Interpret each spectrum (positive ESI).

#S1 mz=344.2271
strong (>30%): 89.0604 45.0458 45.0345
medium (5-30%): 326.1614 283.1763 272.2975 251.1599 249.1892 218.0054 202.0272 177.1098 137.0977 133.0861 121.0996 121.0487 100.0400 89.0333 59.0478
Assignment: Small ions: 133.0861 C6H13O3+, 100.0400 C4H6NO2+, 89.0604 C4H9O2+. Eluted at 1128 s.

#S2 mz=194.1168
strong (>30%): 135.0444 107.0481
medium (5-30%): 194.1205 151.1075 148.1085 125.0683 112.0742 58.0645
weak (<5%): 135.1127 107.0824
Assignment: [M]+ of C11H16NO2; best candidate, uncertain: (4-carboxyphenyl)methyl-trimethylazanium, C[N+](C)(C)Cc1ccc(C(=O)O)cc1. Confidence 0.54. Eluted at 1130 s.
Chance of each structure for C11H16NO2 [M]+: (4-carboxyphenyl)methyl-trimethylazanium, C[N+](C)(C)Cc1ccc(C(=O)O)cc1: 54%; (3-carboxyphenyl)methyl-trimethylazanium, C[N+](C)(C)Cc1cccc(C(=O)O)c1: 6%; none of these: 40%
Peak assignments: 135.0444 C8H7O2+ loss of C3H9N; 107.0481 C7H7O+ loss of C4H9NO; 58.0645 C3H8N+

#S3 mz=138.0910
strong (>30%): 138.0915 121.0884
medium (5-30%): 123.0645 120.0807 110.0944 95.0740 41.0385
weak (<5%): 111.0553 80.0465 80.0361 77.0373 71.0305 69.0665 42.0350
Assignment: C8H12NO+; most likely C8H11NO as [M+H]+. No structure assigned. This scan alone may not settle the call. Confidence 0.86. Eluted at 1134 s.
Chance of each structure for C8H11NO [M+H]+: N,N-Dimethylaniline N-oxide, C[N+](C)([O-])c1ccccc1: 9%; N-methyl-N-(2-methylphenyl)hydroxylamine, Cc1ccccc1N(C)O: 3%; none of these: 88%
Peak assignments: 138.0915 C8H12NO+ (precursor); 121.0884 C8H11N+•; 120.0807 C8H10N+ loss of H2O; 41.0385 C3H5+ loss of C5H7NO

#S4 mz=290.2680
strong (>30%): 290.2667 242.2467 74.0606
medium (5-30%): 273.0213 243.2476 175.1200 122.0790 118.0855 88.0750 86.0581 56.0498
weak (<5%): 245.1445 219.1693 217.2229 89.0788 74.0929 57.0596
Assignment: C16H36NO3+; most likely C16H35NO3 as [M+H]+. No structure assigned. Likely class: Organonitrogen compounds. Confidence 0.87. Eluted at 1145 s.
Chance of each structure for C16H35NO3 [M+H]+: N,N-bis(2-hydroxyethyl)dodecan-1-amine oxide, CCCCCCCCCCCC[N+]([O-])(CCO)CCO: 49%; none of these: 51%
Peak assignments: 290.2667 C16H36NO3+ (precursor); 242.2467 C15H32NO+ loss of CH4O2; 118.0855 C5H12NO2+; 88.0750 C4H10NO+; 74.0606 C3H8NO+; 56.0498 C3H6N+

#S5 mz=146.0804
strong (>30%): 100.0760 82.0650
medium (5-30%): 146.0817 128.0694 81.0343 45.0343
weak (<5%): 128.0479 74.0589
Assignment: [M+H]+ of C6H11NO3; best candidate, uncertain: CN1CC(O)CC1C(=O)O. Likely class: Carboxylic acids and derivatives. Confidence 0.61. Eluted at 1151 s.
Chance of each structure for C6H11NO3 [M+H]+: CN1CC(O)CC1C(=O)O: 61%; O=C(O)C1CCC(O)CN1: 7%; (4-hydroxy-1-methylpyrrolidin-2-yl) formate, CN1CC(O)CC1OC=O: 4%; none of these: 28%
Peak assignments: 146.0817 C6H12NO3+ (precursor); 128.0694 C6H10NO2+ loss of H2O; 100.0760 C5H10NO+ loss of CH2O2; 82.0650 C5H8N+ loss of CH2O2 + H2O; 81.0343 C5H5O+ loss of CH7NO2; 45.0343 C2H5O+

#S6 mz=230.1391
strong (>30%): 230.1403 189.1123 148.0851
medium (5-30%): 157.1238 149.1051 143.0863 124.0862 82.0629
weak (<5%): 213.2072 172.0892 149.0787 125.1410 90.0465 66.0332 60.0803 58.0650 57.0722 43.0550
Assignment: Ion formula probably C12H16N5+. This spectrum alone may not be enough to confirm it. Eluted at 1157 s.

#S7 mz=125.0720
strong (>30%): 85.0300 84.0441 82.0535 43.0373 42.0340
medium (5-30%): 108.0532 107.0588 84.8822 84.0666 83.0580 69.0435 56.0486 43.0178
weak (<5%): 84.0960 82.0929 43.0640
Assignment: Small ions: 84.0441 C4H6NO+, 56.0486 C3H6N+, 43.0178 C2H3O+, 42.0340 C2H4N+. Eluted at 1162 s.

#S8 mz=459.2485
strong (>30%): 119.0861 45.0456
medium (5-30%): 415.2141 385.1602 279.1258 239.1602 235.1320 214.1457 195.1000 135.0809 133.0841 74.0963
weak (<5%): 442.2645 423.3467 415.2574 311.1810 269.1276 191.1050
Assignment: Small ions: 135.0809 C9H11O+, 119.0861 C9H11+, 74.0963 C4H12N+. Eluted at 1172 s.

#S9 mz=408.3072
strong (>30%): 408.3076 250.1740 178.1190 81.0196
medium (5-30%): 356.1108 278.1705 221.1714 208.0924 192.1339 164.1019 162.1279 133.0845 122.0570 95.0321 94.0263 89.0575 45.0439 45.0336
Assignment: Small ions: 162.1279 C11H16N+, 45.0336 C2H5O+. Eluted at 1181 s.

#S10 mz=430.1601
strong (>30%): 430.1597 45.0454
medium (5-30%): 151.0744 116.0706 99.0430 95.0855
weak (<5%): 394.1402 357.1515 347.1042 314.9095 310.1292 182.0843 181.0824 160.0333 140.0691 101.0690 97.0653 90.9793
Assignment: Small ions: 116.0706 C5H10NO2+, 95.0855 C7H11+. Eluted at 1185 s.

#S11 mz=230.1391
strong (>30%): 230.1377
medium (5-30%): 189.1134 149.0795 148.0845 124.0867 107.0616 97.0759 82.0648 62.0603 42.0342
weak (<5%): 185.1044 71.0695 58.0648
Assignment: Small ions: 97.0759 C5H9N2+, 82.0648 C5H8N+, 62.0603 C2H8NO+, 58.0648 C3H8N+, 42.0342 C2H4N+. Eluted at 1189 s.

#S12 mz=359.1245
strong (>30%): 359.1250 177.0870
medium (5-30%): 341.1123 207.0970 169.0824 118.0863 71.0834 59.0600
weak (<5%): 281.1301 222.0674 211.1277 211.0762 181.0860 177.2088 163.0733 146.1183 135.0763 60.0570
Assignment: Small ions: 118.0863 C5H12NO2+, 59.0600 C2H7N2+. Eluted at 1191 s.

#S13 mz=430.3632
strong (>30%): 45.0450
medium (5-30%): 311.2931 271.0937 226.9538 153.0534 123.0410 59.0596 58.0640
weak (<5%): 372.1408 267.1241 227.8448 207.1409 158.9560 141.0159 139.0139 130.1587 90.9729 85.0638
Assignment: Small ions: 59.0596 C2H7N2+. Ranked ion formulas (unconfirmed): C23H48N3O4+ (score 0.36, explains 55%). Eluted at 1199 s.

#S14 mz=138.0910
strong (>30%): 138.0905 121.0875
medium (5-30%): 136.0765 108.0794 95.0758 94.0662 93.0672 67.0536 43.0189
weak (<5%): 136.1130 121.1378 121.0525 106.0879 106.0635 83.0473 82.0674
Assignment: Ion formula probably C8H12NO+. This spectrum alone may not be enough to confirm it. Eluted at 1200 s.

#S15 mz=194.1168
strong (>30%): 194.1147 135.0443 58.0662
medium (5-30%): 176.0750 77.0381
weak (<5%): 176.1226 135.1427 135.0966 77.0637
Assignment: Losses from the precursor: C3H9N to 135.0443. Small ions: 77.0381 C6H5+. Eluted at 1201 s.

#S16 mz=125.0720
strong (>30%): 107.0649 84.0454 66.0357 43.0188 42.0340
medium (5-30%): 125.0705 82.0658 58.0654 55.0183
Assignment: Losses from the precursor: HNCO to 82.0658. Small ions: 82.0658 C5H8N+, 58.0654 C3H8N+, 55.0183 C3H3O+, 42.0340 C2H4N+. Eluted at 1205 s.

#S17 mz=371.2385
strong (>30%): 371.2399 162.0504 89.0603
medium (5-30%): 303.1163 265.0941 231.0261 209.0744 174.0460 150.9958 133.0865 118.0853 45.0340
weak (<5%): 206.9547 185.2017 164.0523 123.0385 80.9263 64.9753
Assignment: Small ions: 133.0865 C6H13O3+, 118.0853 C5H12NO2+, 89.0603 C4H9O2+, 45.0340 C2H5O+. Eluted at 1218 s.

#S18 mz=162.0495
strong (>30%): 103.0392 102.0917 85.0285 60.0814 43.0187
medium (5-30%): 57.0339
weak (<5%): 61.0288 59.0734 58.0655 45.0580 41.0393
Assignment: Unknown. Eluted at 1221 s.

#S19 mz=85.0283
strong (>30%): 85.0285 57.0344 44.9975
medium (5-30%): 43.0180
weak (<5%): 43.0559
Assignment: Ion formula C4H5O2+; adduct and structure open. This ion alone may not settle the call. Confidence 0.98. Eluted at 1228 s.
Peak assignments: 85.0285 C4H5O2+ (precursor); 44.9975 CHO2+ loss of C3H4; 43.0180 C2H3O+ loss of C2H2O

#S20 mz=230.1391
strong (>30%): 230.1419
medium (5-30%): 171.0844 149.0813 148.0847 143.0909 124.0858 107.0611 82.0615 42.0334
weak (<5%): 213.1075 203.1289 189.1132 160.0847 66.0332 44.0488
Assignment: Losses from the precursor: HCN to 203.1289. Small ions: 66.0332 C4H4N+, 44.0488 C2H6N+, 42.0334 C2H4N+. Eluted at 1230 s.

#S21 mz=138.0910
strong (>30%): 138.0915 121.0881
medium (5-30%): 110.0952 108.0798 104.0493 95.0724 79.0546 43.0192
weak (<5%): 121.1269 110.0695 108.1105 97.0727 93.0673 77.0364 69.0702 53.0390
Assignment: C8H12NO+; most likely C8H11NO as [M+H]+. No structure assigned. Confidence 0.71. Eluted at 1235 s.
Chance of each structure: 2,4,6-Trimethylpyridine 1-oxide, Cc1cc(C)[n+]([O-])c(C)c1 as [M+H]+: 25%; 1-hydroxy-2,4,5-trimethylpyridin-1-ium, Cc1cc(C)[n+](O)cc1C as [M]+: 13%; 1-hydroxy-2,3,6-trimethylpyridin-1-ium, Cc1ccc(C)[n+](O)c1C as [M]+: 9%; 1-hydroxy-2,3,4-trimethylpyridin-1-ium, Cc1cc[n+](O)c(C)c1C as [M]+: 7%; 2,3,5-trimethyl-1-oxidopyridin-1-ium, Cc1cc(C)c(C)[n+]([O-])c1 as [M+H]+: 4%; none of these: 42%
Peak assignments: 138.0915 C8H12NO+ (precursor); 121.0881 C8H11N+•; 108.0798 C7H10N+ loss of CH2O; 104.0493 C7H6N+ loss of CH6O; 79.0546 C6H7+ loss of C2H5NO; 69.0702 C5H9+ loss of C3H3NO

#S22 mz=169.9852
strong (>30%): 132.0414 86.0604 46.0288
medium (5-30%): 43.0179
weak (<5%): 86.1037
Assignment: No annotation. Eluted at 1242 s.

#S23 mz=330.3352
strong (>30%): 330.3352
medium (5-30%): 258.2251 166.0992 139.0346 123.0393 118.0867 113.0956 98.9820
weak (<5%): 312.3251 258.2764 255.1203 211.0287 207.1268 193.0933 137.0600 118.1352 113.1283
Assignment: Losses from the precursor: H2O to 312.3251. Small ions: 118.0867 C5H12NO2+. Eluted at 1252 s.

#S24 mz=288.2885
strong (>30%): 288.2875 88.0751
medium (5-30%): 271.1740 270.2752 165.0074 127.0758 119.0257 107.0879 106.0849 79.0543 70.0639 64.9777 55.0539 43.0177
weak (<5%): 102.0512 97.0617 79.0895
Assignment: Ion formula probably C17H38NO2+. Eluted at 1253 s.

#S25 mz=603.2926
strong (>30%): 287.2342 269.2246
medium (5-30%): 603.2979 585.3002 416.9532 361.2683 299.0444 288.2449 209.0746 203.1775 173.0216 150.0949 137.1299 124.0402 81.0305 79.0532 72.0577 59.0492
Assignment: Ion formula probably C29H48O11P+. Eluted at 1257 s.

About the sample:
Species: Homo sapiens
MS platform: 6545 Q-TOF LC/MS
Title: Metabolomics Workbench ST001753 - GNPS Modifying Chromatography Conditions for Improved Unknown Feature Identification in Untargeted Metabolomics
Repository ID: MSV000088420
